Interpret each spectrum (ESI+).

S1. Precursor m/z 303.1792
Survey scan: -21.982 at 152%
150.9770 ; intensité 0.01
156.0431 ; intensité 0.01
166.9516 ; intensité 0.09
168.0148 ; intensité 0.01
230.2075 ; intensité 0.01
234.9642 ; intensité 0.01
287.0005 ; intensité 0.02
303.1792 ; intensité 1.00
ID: Ion formula probably C13H28NaO6+. This ion alone may not settle the call. tR 1.0 min. Collision energy 25.

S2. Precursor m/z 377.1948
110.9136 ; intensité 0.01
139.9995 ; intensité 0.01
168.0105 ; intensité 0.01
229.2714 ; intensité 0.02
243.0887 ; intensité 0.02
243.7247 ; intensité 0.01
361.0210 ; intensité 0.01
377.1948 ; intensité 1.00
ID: Ion formula probably C16H34KO7+. This ion alone may not settle the call. tR 1.1 min. Collision energy 25.

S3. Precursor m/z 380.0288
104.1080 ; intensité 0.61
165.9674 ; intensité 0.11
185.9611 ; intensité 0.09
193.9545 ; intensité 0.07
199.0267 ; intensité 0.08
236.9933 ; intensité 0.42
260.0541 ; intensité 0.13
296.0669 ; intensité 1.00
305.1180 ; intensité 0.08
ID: Candidate ion formulas, none certain: C9H16KN3O9P+ 0.12. Low-mass fragments fit 104.1080 C5H14NO+. tR 1.1 min. Collision energy 25.

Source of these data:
Organism: Mus musculus
Mass spectrometer: Thermo Q Exactive Plus Orbitrap
Sample: material: liver; treatment: high-fat diet; genotype: LBP overexpression knock-in (LBP KI/KI); method: positive mode, reversed phase C18; time: 16 weeks; chromatography: Reversed phase; ACQUITY UPLC CSH C18 (100 x 2.1mm,1.7um)
Study: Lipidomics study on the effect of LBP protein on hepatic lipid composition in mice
